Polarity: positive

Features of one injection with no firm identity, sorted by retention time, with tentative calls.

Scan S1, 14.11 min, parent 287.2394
- >50%: 287.2398 [C17H35OS+ precursor]
- 10-50%: 77.0059 [C2H5OS+] 97.1012 [C7H13+]
- <10%: 83.0859 [C6H11+] 85.1013 [C6H13+] 95.0859 [C7H11+] 111.1165 [C8H15+] 136.8831 265.3185
-> Likely formula C17H34OS ([M+H]+, ion C17H35OS+). Estimated probability 0.85.

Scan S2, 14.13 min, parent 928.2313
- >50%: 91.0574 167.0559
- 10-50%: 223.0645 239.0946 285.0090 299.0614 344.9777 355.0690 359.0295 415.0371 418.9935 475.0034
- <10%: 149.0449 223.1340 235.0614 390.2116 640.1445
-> Reads as siloxane background ion. Estimated probability 0.95.

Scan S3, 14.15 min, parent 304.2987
- >50%: 304.2990 [C21H38N+ precursor]
- 10-50%: 91.0542 [C7H7+] 212.2373 [C14H30N+ (loss of C7H8)]
- <10%: 80.0493 [C5H6N+] 82.0528 128.1302 183.0322
-> Likely formula C21H38N ([M]+, ion C21H38N+). Likely class: Benzene and substituted derivatives. Estimated probability 0.81.
Ranked candidates for C21H38N [M]+: Benzododecinium, CCCCCCCCCCCC[N+](C)(C)Cc1ccccc1 30%; benzyl-dodecan-2-yl-dimethylazanium, CCCCCCCCCCC(C)[N+](C)(C)Cc1ccccc1 5%; not listed 65%

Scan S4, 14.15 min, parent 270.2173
- >50%: 225.1600 [C12H21N2O2+ (loss of C2H7N)] 270.2172 [C14H28N3O2+ precursor]
- 10-50%: 168.1024 [C9H14NO2+]
- <10%: 207.1497 [C12H19N2O+ (loss of C2H9NO)]
-> Likely formula C14H27N3O2 ([M+H]+, ion C14H28N3O2+). Estimated probability 0.89.

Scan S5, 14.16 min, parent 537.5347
- >50%: 282.2787 [C18H36NO+]
- 10-50%: 281.2942 [C18H37N2+] 299.3053 [C18H39N2O+]
- <10%: 537.5356 [C34H69N2O2+ precursor]
-> [M+H]+ of C34H68N2O2; probably N-[2-(hexadecanoylamino)ethyl]hexadecanamide, CCCCCCCCCCCCCCCC(=O)NCCNC(=O)CCCCCCCCCCCCCCC or a near isomer. Likely class: Fatty Acyls. Estimated probability 0.73.
Ranked candidates for C34H68N2O2 [M+H]+: N-[2-(hexadecanoylamino)ethyl]hexadecanamide, CCCCCCCCCCCCCCCC(=O)NCCNC(=O)CCCCCCCCCCCCCCC 73%; 2-hexyl-N-[2-(2-hexyldecanoylamino)ethyl]decanamide, CCCCCCCCC(CCCCCC)C(=O)NCCNC(=O)C(CCCCCC)CCCCCCCC 4%; not listed 23%

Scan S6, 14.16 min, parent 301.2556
- >50%: 301.2555 [C18H37OS+ precursor]
- 10-50%: 83.0857 [C6H11+] 97.1013 [C7H13+]
- <10%: 77.0058 [C2H5OS+] 81.0700 [C6H9+] 85.1014 [C6H13+] 87.0262 [C4H7S+] 91.0211 [C3H7OS+] 95.0857 [C7H11+] 111.1166 [C8H15+] 122.9701 123.1167 [C9H15+] 125.1321 [C9H17+] 133.0682 [C6H13OS+] 137.8991 162.0865 174.9501 221.0575
-> The ion is C18H37OS+. This scan alone may not settle the call. Estimated probability 0.91.

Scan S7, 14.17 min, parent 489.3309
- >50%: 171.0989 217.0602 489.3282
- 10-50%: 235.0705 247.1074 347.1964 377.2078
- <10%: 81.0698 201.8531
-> Tentative formulas, best first: C24H51NaO6P+ 0.23. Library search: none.

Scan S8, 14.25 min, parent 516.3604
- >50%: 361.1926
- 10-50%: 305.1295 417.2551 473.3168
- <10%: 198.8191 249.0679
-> Tentative formulas, best first: C31H51NO3P+ 0.15. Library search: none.
